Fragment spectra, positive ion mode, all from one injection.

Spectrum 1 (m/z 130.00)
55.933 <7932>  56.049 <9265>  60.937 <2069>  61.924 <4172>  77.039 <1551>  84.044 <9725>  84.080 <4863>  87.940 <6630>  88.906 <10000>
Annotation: Likely inorganic or metal-containing ion. A better scan would help confirm this. Retention time: 5.6 min.

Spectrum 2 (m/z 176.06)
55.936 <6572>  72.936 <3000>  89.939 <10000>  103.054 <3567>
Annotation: Likely inorganic or metal-containing ion. A better scan would help confirm this. Retention time: 5.7 min.

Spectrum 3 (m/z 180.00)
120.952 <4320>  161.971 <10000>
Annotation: Likely inorganic or metal-containing ion. A better scan would help confirm this. Retention time: 5.6 min.

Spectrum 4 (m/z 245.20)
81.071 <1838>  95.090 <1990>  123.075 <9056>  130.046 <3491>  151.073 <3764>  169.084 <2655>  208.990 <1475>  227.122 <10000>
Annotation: Likely inorganic or metal-containing ion. A better scan would help confirm this. Retention time: 5.6 min.

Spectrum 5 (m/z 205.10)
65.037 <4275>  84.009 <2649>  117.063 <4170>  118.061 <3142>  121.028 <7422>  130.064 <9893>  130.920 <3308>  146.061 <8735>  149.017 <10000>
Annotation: Likely inorganic or metal-containing ion. A better scan would help confirm this. Retention time: 5.6 min.

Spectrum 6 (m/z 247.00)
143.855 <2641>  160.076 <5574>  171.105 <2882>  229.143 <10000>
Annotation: Likely inorganic or metal-containing ion. A better scan would help confirm this. Retention time: 5.7 min.

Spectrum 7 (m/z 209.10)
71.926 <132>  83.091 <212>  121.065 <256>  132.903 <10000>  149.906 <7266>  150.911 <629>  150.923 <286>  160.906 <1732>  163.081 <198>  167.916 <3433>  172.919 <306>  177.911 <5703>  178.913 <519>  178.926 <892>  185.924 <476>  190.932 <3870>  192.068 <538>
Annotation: Likely inorganic or metal-containing ion. Retention time: 5.6 min.

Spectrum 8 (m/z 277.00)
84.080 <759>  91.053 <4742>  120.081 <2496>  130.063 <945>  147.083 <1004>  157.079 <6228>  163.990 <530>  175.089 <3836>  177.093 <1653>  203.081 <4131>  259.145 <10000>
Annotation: Likely inorganic or metal-containing ion. A better scan would help confirm this. Retention time: 5.6 min.

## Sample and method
Organism: Mus musculus
Acquired on: ABI Sciex 5600 TripleTOF
Genotype: wild type
Material: serum
Treatment: none (chow diet)
Sample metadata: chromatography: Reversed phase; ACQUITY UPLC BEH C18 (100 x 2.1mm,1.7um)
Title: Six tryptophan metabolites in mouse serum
